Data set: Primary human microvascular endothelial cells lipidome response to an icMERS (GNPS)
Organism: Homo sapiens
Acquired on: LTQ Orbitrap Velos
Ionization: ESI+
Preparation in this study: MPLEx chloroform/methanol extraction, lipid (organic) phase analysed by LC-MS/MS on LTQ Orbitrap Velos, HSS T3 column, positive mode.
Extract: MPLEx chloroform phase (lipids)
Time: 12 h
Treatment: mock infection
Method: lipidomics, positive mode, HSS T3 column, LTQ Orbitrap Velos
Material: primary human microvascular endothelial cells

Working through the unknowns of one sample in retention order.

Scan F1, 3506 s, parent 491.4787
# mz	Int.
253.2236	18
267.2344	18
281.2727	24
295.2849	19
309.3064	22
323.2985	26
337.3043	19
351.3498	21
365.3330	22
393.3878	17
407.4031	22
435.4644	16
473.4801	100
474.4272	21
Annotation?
Best ion formula, uncertain: C33H63O2+. This scan alone may not settle the call. Much of the strong signal is not assigned to this ion.

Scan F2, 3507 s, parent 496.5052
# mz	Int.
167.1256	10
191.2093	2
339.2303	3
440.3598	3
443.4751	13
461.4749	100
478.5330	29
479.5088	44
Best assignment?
Best ion formula, uncertain: C32H66NO2+. This scan alone may not settle the call.

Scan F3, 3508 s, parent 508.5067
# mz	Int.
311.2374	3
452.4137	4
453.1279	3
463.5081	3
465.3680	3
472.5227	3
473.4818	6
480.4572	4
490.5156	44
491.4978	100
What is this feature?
Likely inorganic or metal-containing ion.

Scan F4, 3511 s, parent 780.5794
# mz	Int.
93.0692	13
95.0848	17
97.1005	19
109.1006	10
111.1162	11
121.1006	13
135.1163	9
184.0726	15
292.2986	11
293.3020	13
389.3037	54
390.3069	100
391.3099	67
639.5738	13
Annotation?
By mass alone: 135.1163 C10H15+, 121.1006 C9H13+, 111.1162 C8H15+, 109.1006 C8H13+, 97.1005 C7H13+, 95.0848 C7H11+, 93.0692 C7H9+.

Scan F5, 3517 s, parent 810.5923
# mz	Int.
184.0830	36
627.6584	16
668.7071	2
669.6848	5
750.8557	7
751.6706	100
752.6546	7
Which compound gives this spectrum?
Best ion formula, uncertain: C46H85NO8P+. This scan alone may not settle the call. Much of the strong signal is not assigned to this ion.

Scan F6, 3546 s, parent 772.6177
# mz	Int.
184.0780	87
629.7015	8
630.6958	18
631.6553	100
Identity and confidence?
Best ion formula, uncertain: C44H87NO7P+. Much of the strong signal is not assigned to this ion.

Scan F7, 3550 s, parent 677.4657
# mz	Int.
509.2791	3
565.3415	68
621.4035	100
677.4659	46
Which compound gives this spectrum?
Best ion formula, uncertain: C43H66O4P+.
Peak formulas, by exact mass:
  565.3415: C35H50O4P+
  621.4035: C39H58O4P+
  677.4659: C43H66O4P+ precursor

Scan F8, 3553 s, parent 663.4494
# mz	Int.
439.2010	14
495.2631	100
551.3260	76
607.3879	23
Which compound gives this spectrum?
[M+H]+ of C42H63O4P; probably Tris(2,4-di-tert-butylphenyl)phosphate, CC(C)(C)c1ccc(OP(=O)(Oc2ccc(C(C)(C)C)cc2C(C)(C)C)Oc2ccc(C(C)(C)C)cc2C(C)(C)C)c(C(C)(C)C)c1 or a near isomer. Likely class: Organic phosphoric acids and derivatives.
Candidates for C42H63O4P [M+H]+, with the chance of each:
  Tris(2,4-di-tert-butylphenyl)phosphate, CC(C)(C)c1ccc(OP(=O)(Oc2ccc(C(C)(C)C)cc2C(C)(C)C)Oc2ccc(C(C)(C)C)cc2C(C)(C)C)c(C(C)(C)C)c1 0.40
  tris(3,5-ditert-butylphenyl) phosphate, CC(C)(C)c1cc(OP(=O)(Oc2cc(C(C)(C)C)cc(C(C)(C)C)c2)Oc2cc(C(C)(C)C)cc(C(C)(C)C)c2)cc(C(C)(C)C)c1 0.04
  other 0.56
Peak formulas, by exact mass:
  439.2010: C26H32O4P+
  495.2631: C30H40O4P+
  551.3260: C34H48O4P+
  607.3879: C38H56O4P+

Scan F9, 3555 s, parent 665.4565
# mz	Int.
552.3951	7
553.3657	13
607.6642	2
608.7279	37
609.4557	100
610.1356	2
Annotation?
Ion formula C42H64O4P+; adduct and structure open. What was isolated is the M+2 isotope of that ion.

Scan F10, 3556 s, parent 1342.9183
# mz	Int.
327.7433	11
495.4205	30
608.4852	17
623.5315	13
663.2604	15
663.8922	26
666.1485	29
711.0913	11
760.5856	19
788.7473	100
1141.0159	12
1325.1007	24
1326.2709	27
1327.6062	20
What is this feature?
Ion formula C84H130NO8P2+; adduct and structure open. Another ion of the same compound would help confirm this. Much of the strong signal is not assigned to this ion.

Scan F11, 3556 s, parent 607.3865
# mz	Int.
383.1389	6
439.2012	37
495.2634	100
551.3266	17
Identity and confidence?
Likely formula C38H55O4P ([M+H]+, ion C38H56O4P+).
Candidates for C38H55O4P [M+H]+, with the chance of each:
  CC(C)(C)c1ccc(OP(=O)(Oc2ccc(C(C)(C)C)cc2C(C)(C)C)Oc2ccc(C(C)(C)C)cc2C(C)(C)C)cc1 (in silico) 0.16
  (2-tert-butylphenyl) bis(2,4-ditert-butylphenyl) phosphate, CC(C)(C)c1ccc(OP(=O)(Oc2ccccc2C(C)(C)C)Oc2ccc(C(C)(C)C)cc2C(C)(C)C)c(C(C)(C)C)c1 0.04
  other 0.80
Peak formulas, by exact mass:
  383.1389: C22H24O4P+
  439.2012: C26H32O4P+
  495.2634: C30H40O4P+
  551.3266: C34H48O4P+

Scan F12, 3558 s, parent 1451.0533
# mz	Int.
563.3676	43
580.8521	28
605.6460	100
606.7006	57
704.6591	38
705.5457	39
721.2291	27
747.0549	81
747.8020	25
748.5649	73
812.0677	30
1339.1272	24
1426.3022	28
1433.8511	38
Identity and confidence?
Best ion formula, uncertain: C79H154NO17P2+. This scan alone may not settle the call. Much of the strong signal is not assigned to this ion.

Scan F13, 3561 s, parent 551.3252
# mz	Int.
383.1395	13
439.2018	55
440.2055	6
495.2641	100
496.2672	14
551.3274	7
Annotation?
Likely formula C34H47O4P ([M+H]+, ion C34H48O4P+).
Candidates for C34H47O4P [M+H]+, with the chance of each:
  bis(2,4-ditert-butylphenyl) phenyl phosphate, CC(C)(C)c1ccc(OP(=O)(Oc2ccccc2)Oc2ccc(C(C)(C)C)cc2C(C)(C)C)c(C(C)(C)C)c1 0.28
  CC(C)(C)c1ccc(OP(=O)(Oc2ccc(C(C)(C)C)cc2)Oc2ccc(C(C)(C)C)cc2C(C)(C)C)cc1 (in silico) 0.03
  other 0.69
Peak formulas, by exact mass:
  383.1395: C22H24O4P+
  439.2018: C26H32O4P+
  495.2641: C30H40O4P+
  551.3274: C34H48O4P+ precursor

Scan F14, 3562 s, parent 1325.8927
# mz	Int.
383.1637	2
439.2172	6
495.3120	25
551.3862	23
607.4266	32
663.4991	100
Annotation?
Best ion formula, uncertain: C84H127O8P2+. Another ion of the same compound would help confirm this. Much of the strong signal is not assigned to this ion.

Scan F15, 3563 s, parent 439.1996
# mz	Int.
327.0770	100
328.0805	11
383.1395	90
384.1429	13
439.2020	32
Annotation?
Likely formula C26H31O4P ([M+H]+, ion C26H32O4P+).
Candidates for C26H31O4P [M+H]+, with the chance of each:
  bis(4-tert-butylphenyl) phenyl phosphate, CC(C)(C)c1ccc(OP(=O)(Oc2ccccc2)Oc2ccc(C(C)(C)C)cc2)cc1 0.30
  bis(2-tert-butylphenyl) phenyl phosphate, CC(C)(C)c1ccccc1OP(=O)(Oc1ccccc1)Oc1ccccc1C(C)(C)C 0.12
  (2,4-ditert-butylphenyl) diphenyl phosphate, CC(C)(C)c1ccc(OP(=O)(Oc2ccccc2)Oc2ccccc2)c(C(C)(C)C)c1 0.03
  other 0.55
Peak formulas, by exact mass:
  327.0770: C18H16O4P+
  383.1395: C22H24O4P+
  439.2020: C26H32O4P+ precursor

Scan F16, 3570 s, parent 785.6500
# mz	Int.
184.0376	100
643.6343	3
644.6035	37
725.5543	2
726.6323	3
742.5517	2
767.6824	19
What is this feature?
Likely the lipid SM 40:2;O2 (C45H89N2O6P, [M+H]+).
Peak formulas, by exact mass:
  184.0376: C11H6NO2+

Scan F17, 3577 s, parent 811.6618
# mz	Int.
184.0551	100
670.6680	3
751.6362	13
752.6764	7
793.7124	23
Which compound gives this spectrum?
Best ion formula, uncertain: C47H92N2O6P+. This scan alone may not settle the call. Much of the strong signal is not assigned to this ion.

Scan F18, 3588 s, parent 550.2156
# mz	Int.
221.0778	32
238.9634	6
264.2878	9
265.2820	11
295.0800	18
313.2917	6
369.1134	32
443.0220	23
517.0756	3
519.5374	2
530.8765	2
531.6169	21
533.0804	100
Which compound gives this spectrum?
Likely siloxane background ion. This scan alone may not settle the call.

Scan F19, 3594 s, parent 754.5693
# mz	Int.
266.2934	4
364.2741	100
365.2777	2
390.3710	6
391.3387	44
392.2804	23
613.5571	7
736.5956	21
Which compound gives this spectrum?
[M+H]+ of PE O-38:4, C43H80NO7P. This scan alone may not settle the call.
Peak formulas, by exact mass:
  390.3710: C26H48NO+

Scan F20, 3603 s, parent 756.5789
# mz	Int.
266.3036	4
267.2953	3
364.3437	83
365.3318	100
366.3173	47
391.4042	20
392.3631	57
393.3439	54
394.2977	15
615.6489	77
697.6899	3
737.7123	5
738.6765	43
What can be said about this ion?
Best ion formula, uncertain: C43H81NO7P+. What was isolated is the M+2 isotope of that ion.

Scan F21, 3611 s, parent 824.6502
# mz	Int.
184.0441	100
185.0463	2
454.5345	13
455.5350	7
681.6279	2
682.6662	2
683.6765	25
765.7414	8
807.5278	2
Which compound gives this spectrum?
Best ion formula, uncertain: C48H91NO7P+. This scan alone may not settle the call.

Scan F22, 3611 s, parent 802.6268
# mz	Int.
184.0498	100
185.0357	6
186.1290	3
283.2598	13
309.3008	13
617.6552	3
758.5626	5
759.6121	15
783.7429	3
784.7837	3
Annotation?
Best ion formula, uncertain: C45H89NO8P+.

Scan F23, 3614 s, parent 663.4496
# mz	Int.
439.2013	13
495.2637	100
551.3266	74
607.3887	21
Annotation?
[M+H]+ of C42H63O4P; probably Tris(2,4-di-tert-butylphenyl)phosphate, CC(C)(C)c1ccc(OP(=O)(Oc2ccc(C(C)(C)C)cc2C(C)(C)C)Oc2ccc(C(C)(C)C)cc2C(C)(C)C)c(C(C)(C)C)c1 or a near isomer. Likely class: Organic phosphoric acids and derivatives.
Candidates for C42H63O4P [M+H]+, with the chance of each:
  Tris(2,4-di-tert-butylphenyl)phosphate, CC(C)(C)c1ccc(OP(=O)(Oc2ccc(C(C)(C)C)cc2C(C)(C)C)Oc2ccc(C(C)(C)C)cc2C(C)(C)C)c(C(C)(C)C)c1 0.40
  tris(3,5-ditert-butylphenyl) phosphate, CC(C)(C)c1cc(OP(=O)(Oc2cc(C(C)(C)C)cc(C(C)(C)C)c2)Oc2cc(C(C)(C)C)cc(C(C)(C)C)c2)cc(C(C)(C)C)c1 0.04
  other 0.56
Peak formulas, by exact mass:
  439.2013: C26H32O4P+
  495.2637: C30H40O4P+
  551.3266: C34H48O4P+
  607.3887: C38H56O4P+

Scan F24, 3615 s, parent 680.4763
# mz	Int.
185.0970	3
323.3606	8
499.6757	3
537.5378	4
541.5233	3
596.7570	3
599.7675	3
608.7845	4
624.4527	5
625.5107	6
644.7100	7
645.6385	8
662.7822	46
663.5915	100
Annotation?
Best ion formula, uncertain: C42H67NO4P+. Another ion of the same compound would help confirm this. Much of the strong signal is not assigned to this ion.

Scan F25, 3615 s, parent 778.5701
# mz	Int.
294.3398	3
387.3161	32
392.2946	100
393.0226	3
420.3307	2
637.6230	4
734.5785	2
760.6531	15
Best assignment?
Best ion formula, uncertain: C45H81NO7P+. Likely class: Glycerophospholipids.
Peak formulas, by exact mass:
  392.2946: C27H38NO+

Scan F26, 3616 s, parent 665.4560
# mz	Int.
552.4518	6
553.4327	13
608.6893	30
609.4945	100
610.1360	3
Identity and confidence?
Ion formula C42H64O4P+; adduct and structure open. What was isolated is the M+2 isotope of that ion.

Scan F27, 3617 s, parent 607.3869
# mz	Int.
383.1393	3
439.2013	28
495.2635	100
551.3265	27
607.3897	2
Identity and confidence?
Likely formula C38H55O4P ([M+H]+, ion C38H56O4P+). Likely class: Organic phosphoric acids and derivatives.
Candidates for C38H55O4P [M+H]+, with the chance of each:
  CC(C)(C)c1ccc(OP(=O)(Oc2ccc(C(C)(C)C)cc2C(C)(C)C)Oc2ccc(C(C)(C)C)cc2C(C)(C)C)cc1 (in silico) 0.16
  (2-tert-butylphenyl) bis(2,4-ditert-butylphenyl) phosphate, CC(C)(C)c1ccc(OP(=O)(Oc2ccccc2C(C)(C)C)Oc2ccc(C(C)(C)C)cc2C(C)(C)C)c(C(C)(C)C)c1 0.04
  other 0.80
Peak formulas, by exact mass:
  439.2013: C26H32O4P+
  495.2635: C30H40O4P+
  551.3265: C34H48O4P+
  607.3897: C38H56O4P+ precursor

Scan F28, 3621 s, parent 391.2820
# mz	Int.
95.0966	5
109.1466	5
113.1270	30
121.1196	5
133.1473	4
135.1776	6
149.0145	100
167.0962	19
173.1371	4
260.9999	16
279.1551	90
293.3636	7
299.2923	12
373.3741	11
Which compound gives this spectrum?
Best ion formula, uncertain: C24H39O4+. Much of the strong signal is not assigned to this ion.

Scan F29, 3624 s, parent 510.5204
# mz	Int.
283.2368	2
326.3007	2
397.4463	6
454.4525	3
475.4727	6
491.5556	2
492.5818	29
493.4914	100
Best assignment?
Best ion formula, uncertain: C33H68NO2+. This scan alone may not settle the call.
